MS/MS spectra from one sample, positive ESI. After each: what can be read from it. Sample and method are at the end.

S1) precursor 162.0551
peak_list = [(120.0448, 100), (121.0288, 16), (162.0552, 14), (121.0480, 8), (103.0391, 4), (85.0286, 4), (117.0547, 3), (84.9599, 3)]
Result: [M+H-H2O]+ of C9H9NO3, probably 4-Acetamidobenzoic acid, CC(=O)Nc1ccc(C(=O)O)cc1. Confidence 0.87. Retention time: 1.3 min.
Candidates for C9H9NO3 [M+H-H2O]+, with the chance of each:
- 4-Acetamidobenzoic acid, CC(=O)Nc1ccc(C(=O)O)cc1 0.87
- not listed 0.13
Peak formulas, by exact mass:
- 85.0286 C4H5O2+ (loss of C5H3N)
- 120.0448 C7H6NO+ (loss of C2H2O)
- 121.0288 C7H5O2+ (loss of C2H3N)
- 162.0552 precursor

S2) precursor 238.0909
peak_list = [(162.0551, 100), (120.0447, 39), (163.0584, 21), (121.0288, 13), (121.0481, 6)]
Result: Tentatively 2-[(4-acetamidobenzoyl)amino]acetic acid, CC(=O)Nc1ccc(C(=O)NCC(=O)O)cc1 (C11H12N2O4, [M+H]+). Class: Benzene and substituted derivatives. The selected precursor is its M+1 isotope peak. Confidence 0.68. Retention time: 1.3 min.

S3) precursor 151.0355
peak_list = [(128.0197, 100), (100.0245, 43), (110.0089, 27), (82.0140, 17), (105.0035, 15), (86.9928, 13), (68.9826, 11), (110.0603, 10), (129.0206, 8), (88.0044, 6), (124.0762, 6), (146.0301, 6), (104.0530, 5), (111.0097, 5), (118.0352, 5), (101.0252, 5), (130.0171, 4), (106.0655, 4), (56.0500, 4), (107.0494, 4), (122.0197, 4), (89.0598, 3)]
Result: Likely magnesium adduct ion: MgC5H7N2O2+. Confidence 0.79. Retention time: 1.4 min.

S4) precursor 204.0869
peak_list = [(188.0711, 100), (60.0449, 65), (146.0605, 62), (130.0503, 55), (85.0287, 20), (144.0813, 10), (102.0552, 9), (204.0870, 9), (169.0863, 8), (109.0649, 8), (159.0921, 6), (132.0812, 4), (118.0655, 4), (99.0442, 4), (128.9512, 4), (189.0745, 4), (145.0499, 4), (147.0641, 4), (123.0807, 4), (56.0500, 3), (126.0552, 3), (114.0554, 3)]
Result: Composition C8H14NO5+; not identified further. This scan alone may not settle the call. Much of the strong signal is not assigned to this ion. Retention time: 1.5 min.

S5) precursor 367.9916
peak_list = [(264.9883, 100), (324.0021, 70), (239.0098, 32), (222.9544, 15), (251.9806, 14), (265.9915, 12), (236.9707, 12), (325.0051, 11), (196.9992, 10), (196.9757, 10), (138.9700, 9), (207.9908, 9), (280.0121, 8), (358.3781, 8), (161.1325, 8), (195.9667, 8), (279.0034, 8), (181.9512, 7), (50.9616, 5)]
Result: Likely iron adduct ion: FeC9H14NO11+. Confidence 0.81. Retention time: 1.6 min.

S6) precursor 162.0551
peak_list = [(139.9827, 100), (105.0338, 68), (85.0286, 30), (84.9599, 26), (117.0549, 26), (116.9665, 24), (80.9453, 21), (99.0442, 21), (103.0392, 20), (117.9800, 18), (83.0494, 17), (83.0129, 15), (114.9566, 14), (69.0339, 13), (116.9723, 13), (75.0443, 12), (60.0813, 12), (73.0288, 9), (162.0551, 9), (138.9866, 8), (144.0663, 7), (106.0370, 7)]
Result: Composition C9H8NO2+; not identified further. Much of the strong signal is not assigned to this ion. Retention time: 1.7 min.

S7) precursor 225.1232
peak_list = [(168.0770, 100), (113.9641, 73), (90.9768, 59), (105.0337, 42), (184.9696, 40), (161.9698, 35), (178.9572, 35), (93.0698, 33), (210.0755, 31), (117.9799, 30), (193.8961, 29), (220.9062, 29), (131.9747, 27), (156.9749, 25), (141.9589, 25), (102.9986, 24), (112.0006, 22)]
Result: Composition C11H17N2O3+; not identified further. This scan alone may not settle the call. Retention time: 1.8 min.

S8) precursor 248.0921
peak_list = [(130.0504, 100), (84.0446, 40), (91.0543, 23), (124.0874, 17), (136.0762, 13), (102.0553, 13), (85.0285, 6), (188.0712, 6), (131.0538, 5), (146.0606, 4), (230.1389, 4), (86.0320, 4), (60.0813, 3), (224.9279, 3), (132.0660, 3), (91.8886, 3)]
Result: Tentatively N-Phenylacetylglutamic acid, O=C(O)CCC(NC(=O)Cc1ccccc1)C(=O)O or a related isomer (C13H15NO5, [M+H-H2O]+). Class: Carboxylic acids and derivatives. Confidence 0.61. Retention time: 1.9 min.
Candidates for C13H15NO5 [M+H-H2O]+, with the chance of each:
- N-Phenylacetylglutamic acid, O=C(O)CCC(NC(=O)Cc1ccccc1)C(=O)O 0.43
- not listed 0.57
Peak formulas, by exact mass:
- 84.0446 C4H6NO+ (loss of C9H8O3)
- 85.0285 C4H5O2+ (loss of C9H9NO2)
- 91.0543 C7H7+ (loss of C6H7NO4)
- 102.0553 C4H8NO2+ (loss of C9H6O2)
- 130.0504 C5H8NO3+ (loss of C8H6O)
- 136.0762 C8H10NO+ (loss of C5H4O3)
- 188.0712 C11H10NO2+ (loss of C2H4O2)

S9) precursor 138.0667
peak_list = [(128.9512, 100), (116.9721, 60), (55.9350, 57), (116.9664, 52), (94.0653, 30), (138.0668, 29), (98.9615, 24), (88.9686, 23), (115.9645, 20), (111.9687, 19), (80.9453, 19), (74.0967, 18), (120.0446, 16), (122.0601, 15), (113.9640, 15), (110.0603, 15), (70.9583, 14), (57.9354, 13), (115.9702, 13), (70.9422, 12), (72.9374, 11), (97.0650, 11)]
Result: Best ion formula, uncertain: C6H8N3O+. This spectrum alone may not be enough to confirm it. Much of the strong signal is not assigned to this ion. Retention time: 2.1 min.

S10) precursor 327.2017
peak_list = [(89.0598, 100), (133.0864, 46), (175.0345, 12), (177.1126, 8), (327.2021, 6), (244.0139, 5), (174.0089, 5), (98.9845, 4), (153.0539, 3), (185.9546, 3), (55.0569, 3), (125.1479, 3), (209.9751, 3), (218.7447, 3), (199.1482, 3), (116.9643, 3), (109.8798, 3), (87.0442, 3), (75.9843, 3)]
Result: [M+H]+ of C14H30O8, probably heptaethylene glycol, OCCOCCOCCOCCOCCOCCOCCO. Class: Organooxygen compounds. This scan alone may not settle the call. Confidence 0.73. Retention time: 2.2 min.
Candidates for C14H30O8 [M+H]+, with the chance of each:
- heptaethylene glycol, OCCOCCOCCOCCOCCOCCOCCO 0.73
- not listed 0.27
Peak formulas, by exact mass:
- 89.0598 C4H9O2+ from *CCOCCO
- 133.0864 C6H13O3+ from *CCOCCOCCO
- 177.1126 C8H17O4+ from *CCOCCOCCOCCO
- 327.2021 precursor

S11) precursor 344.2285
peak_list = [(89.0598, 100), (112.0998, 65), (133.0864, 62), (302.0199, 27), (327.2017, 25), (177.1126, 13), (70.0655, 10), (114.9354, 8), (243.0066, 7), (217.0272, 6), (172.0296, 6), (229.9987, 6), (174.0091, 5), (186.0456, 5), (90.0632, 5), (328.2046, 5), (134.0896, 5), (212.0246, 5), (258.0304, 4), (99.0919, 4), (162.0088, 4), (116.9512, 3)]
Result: [M+NH4]+ of C14H30O8, probably heptaethylene glycol, OCCOCCOCCOCCOCCOCCOCCO. Class: Organooxygen compounds. Confidence 0.74. Retention time: 2.2 min.
Candidates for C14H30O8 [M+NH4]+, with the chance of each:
- heptaethylene glycol, OCCOCCOCCOCCOCCOCCOCCO 0.74
- not listed 0.26
Peak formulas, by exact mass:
- 89.0598 C4H9O2+ from *CCOCCO
- 133.0864 C6H13O3+ from *CCOCCOCCO
- 177.1126 C8H17O4+ from *CCOCCOCCOCCO
- 327.2017 C14H31O8+ (loss of NH3)

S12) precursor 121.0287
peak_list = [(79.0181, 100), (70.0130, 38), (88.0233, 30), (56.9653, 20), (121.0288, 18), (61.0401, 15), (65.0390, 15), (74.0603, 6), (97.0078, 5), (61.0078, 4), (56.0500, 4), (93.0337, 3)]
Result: Tentatively Salicylic acid, O=C(O)c1ccccc1O (C7H6O3, [M+H-H2O]+). Confidence 0.51. Retention time: 2.2 min.
Candidates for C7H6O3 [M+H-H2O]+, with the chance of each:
- Salicylic acid, O=C(O)c1ccccc1O 0.51
- not listed 0.49
Peak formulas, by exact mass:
- 65.0390 C5H5+ (loss of C2O2)
- 79.0181 C5H3O+ (loss of C2H2O)
- 121.0288 precursor

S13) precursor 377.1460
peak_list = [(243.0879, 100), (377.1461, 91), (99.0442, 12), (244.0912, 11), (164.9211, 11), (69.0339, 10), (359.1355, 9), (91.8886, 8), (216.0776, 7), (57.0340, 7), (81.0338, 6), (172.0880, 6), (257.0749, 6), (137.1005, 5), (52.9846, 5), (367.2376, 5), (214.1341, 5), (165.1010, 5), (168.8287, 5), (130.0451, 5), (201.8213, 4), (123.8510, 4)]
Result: Likely Riboflavin, Cc1cc2nc3c(=O)[nH]c(=O)nc-3n(CC(O)C(O)C(O)CO)c2cc1C or a close isomer (C17H20N4O6, [M+H]+). Class: Pteridines and derivatives. Confidence 0.82. Retention time: 2.4 min.
Candidates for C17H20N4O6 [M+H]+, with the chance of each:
- Riboflavin, Cc1cc2nc3c(=O)[nH]c(=O)nc-3n(CC(O)C(O)C(O)CO)c2cc1C 0.45
- Cc1ccc2c(nc3c(=O)[nH]c(=O)nc-3n2CC(O)C(O)C(O)CO)c1C 0.06
- not listed 0.49
Peak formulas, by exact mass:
- 57.0340 C3H5O+
- 69.0339 C4H5O+
- 81.0338 C5H5O+
- 99.0442 C5H7O2+
- 172.0880 C10H10N3+
- 214.1341 C13H16N3+ (loss of C4H5NO6)
- 216.0776 C11H10N3O2+ (loss of C6H11NO4)
- 243.0879 C12H11N4O2+ (loss of C5H10O4)
- 359.1355 C17H19N4O5+ (loss of H2O)
- 377.1461 precursor

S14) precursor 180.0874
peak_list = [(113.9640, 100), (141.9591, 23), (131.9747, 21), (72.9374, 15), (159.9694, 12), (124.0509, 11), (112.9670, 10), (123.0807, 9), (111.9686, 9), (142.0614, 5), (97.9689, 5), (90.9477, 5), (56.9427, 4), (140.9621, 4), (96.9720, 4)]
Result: Likely inorganic or metal-containing ion. Confidence 0.80. Retention time: 2.5 min.

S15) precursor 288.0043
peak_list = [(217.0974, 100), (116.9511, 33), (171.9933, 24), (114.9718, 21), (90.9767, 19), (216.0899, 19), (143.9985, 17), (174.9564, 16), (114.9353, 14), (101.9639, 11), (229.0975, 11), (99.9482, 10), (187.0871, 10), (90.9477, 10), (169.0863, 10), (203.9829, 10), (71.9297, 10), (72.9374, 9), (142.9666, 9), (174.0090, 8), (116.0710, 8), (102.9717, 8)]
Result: Likely iron adduct ion: FeC8H12N2O6+. Confidence 0.80. Retention time: 2.5 min.

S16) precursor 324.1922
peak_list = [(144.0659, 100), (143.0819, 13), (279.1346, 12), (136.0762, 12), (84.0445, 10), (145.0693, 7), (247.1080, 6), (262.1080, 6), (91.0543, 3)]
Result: Best ion formula, uncertain: C16H26N3O4+. Another ion of the same compound would help confirm this. Confidence 0.74. Retention time: 2.6 min.
Peak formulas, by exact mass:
- 84.0445 C4H6NO+
- 136.0762 C8H10NO+ (loss of C8H16N2O3)
- 143.0819 C6H11N2O2+ (loss of C10H15NO2)
- 144.0659 C6H10NO3+ (loss of C10H16N2O)
- 247.1080 C13H15N2O3+ (loss of C3H11NO)
- 279.1346 C14H19N2O4+ (loss of C2H7N)

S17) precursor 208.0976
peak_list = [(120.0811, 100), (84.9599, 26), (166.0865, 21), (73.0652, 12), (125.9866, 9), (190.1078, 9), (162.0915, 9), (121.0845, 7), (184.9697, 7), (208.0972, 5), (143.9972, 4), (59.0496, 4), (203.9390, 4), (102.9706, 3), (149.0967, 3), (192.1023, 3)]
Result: [M+H]+ of C11H13NO3, probably N-acetylphenylalanine, CC(=O)NC(Cc1ccccc1)C(=O)O. Class: Carboxylic acids and derivatives. Confidence 0.89. Retention time: 2.6 min.
Candidates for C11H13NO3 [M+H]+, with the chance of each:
- N-acetylphenylalanine, CC(=O)NC(Cc1ccccc1)C(=O)O 0.89
- not listed 0.11
Peak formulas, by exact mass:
- 59.0496 C3H7O+ (loss of C8H7NO2)
- 73.0652 C4H9O+ (loss of C7H5NO2)
- 120.0811 C8H10N+ phenylalanine immonium
- 162.0915 C10H12NO+ (loss of CH2O2)
- 166.0865 C9H12NO2+ (loss of C2H2O)
- 208.0972 precursor

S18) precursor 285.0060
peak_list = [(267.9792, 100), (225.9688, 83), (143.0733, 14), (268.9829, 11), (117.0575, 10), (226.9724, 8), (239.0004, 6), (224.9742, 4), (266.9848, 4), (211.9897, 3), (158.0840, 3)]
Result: Neutral losses: NH3 to 267.9792. Candidate ion formulas, none certain: C6H10ClN4O5S+ (score 0.13, explains 49%); C5H10N4O6PS+ (score 0.09, explains 58%). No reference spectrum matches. Retention time: 2.6 min.

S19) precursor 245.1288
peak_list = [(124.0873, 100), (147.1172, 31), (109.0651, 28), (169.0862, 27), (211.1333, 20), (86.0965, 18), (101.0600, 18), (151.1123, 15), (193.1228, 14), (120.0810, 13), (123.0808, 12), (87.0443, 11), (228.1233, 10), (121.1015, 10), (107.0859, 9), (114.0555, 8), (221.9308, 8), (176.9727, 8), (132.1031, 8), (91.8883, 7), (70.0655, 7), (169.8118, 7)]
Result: Best ion formula, uncertain: C14H17N2O2+. Retention time: 2.7 min.

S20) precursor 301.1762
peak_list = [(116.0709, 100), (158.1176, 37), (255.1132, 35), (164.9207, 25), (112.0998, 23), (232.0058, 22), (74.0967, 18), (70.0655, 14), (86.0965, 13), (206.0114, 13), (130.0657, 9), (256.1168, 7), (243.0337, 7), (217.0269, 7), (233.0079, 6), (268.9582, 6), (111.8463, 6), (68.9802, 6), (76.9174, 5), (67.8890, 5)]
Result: C14H25N2O5+; most likely C14H24N2O5 as [M+H]+. No structure assigned. Class: Carboxylic acids and derivatives. Confidence 0.84. Retention time: 2.7 min.
Candidates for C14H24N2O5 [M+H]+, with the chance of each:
- CCC(C)C(NC(=O)C(C)O)C(=O)N1CCCC1C(=O)O (in silico) 0.07
- CC(C)CC(NC(=O)C(C)O)C(=O)N1CCCC1C(=O)O (in silico) 0.04
- CCC(C)C(=O)NC(C(=O)N1CCCC1C(=O)O)C(C)O (in silico) 0.03
- not listed 0.86
Peak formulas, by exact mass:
- 70.0655 C4H8N+
- 74.0967 C4H12N+
- 86.0965 C5H12N+
- 116.0709 C5H10NO2+ (loss of C9H15NO3)
- 130.0657 C9H8N+ (loss of C5H17NO5)
- 158.1176 C8H16NO2+ (loss of C6H9NO3)

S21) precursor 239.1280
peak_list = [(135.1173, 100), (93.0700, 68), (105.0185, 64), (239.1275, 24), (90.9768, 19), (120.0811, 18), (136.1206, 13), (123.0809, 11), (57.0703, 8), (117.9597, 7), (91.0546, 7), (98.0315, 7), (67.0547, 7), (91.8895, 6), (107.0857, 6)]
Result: Neutral losses: C6H10O4 to 93.0700. Candidate ion formulas, none certain: C13H19O4+ (score 0.62, explains 67%). The first would be C13H18O4 as [M+H]+. Assuming C13H19O4+: peaks explained: 135.1173 C10H15+, 123.0809 C8H11O+, 107.0857 C8H11+, 105.0185 C3H5O4+, 93.0700 C7H9+, 91.0546 C7H7+, 67.0547 C5H7+, 57.0703 C4H9+. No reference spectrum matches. Retention time: 2.8 min.

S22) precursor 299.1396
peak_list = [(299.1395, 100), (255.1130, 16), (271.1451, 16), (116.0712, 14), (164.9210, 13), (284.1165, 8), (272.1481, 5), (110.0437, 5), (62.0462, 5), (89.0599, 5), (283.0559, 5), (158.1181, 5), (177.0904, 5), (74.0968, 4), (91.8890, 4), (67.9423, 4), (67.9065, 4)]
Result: Best ion formula, uncertain: C17H19N2O3+. Confidence 0.76. Retention time: 2.8 min.
Peak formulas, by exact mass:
- 74.0968 C4H12N+
- 116.0712 C5H10NO2+ (loss of C12H9NO)
- 177.0904 C11H13O2+ (loss of C6H6N2O)
- 255.1130 C15H15N2O2+ (loss of C2H4O)
- 271.1451 C16H19N2O2+ (loss of CO)
- 284.1165 C16H16N2O3+•
- 299.1395 precursor

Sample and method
Species: Homo sapiens
Acquired on: Q Exactive
Study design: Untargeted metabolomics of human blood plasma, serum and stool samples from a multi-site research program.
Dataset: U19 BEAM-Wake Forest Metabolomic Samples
Keywords: Serum, Plasma, Fecal
